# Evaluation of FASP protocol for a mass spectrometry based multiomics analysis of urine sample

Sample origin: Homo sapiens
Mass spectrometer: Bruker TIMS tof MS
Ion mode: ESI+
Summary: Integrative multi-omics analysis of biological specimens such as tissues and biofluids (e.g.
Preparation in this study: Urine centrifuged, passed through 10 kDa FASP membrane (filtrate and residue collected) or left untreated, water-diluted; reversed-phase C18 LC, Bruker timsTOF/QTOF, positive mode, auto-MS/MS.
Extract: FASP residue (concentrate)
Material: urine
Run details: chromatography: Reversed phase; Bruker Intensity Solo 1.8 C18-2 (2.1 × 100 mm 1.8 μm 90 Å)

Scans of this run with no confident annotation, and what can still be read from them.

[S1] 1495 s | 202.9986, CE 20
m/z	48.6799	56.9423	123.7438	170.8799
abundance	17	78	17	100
Reads as inorganic or metal-containing ion. A better scan would help confirm this.

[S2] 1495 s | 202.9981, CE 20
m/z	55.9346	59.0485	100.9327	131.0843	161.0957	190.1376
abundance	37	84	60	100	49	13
Reads as inorganic or metal-containing ion. A better scan would help confirm this.

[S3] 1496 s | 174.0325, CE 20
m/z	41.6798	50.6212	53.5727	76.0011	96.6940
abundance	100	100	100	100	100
Reads as inorganic or metal-containing ion. A better scan would help confirm this.

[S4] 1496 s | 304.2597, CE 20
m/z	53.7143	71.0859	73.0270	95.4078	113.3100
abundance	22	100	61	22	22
Tentative composition C18H35NNaO+. This ion alone may not settle the call. Some main peaks are unassigned, so the spectrum may be mixed.

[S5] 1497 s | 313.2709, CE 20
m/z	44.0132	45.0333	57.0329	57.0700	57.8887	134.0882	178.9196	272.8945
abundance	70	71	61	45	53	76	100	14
Tentative composition C19H37O3+. A better scan would help confirm this. Some main peaks are unassigned, so the spectrum may be mixed.

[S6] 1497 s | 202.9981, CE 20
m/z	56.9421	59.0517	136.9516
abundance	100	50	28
Reads as inorganic or metal-containing ion.

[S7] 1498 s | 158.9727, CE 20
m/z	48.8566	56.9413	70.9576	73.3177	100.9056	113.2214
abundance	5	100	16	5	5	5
Probably not a sample metabolite as such: iron adduct ion, FeC4H7O3+. A better scan would help confirm this.

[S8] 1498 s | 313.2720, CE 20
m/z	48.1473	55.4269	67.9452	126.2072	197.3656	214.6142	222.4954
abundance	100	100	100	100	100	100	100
Tentative composition C19H37O3+. A better scan would help confirm this. Some main peaks are unassigned, so the spectrum may be mixed.

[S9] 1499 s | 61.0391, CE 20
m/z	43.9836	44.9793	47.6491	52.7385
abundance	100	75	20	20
Tentative composition CH5N2O+. Some main peaks are unassigned, so the spectrum may be mixed.

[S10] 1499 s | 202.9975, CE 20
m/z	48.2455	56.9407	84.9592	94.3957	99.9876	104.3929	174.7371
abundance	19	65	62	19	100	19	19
Reads as inorganic or metal-containing ion. A better scan would help confirm this. The spectrum may be mixed.

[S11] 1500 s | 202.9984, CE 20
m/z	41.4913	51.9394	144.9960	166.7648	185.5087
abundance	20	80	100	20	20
Reads as inorganic or metal-containing ion. A better scan would help confirm this.

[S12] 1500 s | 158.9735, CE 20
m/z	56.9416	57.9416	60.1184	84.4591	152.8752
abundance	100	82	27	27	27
Probably not a sample metabolite as such: iron adduct ion, FeC4H7O3+. A better scan would help confirm this.

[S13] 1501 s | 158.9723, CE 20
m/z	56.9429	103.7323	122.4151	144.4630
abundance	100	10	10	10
Probably not a sample metabolite as such: iron adduct ion, FeC4H7O3+. A better scan would help confirm this.

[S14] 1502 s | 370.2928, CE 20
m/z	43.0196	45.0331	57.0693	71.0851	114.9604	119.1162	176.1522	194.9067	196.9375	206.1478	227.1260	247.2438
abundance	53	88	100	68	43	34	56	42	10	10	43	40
Tentative composition C21H40NO4+.
Peak formulas, by exact mass: 227.1260 = C12H19O4+; 71.0851 = C5H11+; 57.0693 = C4H9+; 45.0331 = C2H5O+

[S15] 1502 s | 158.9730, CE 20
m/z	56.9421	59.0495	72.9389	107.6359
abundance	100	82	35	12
Reads as inorganic or metal-containing ion.
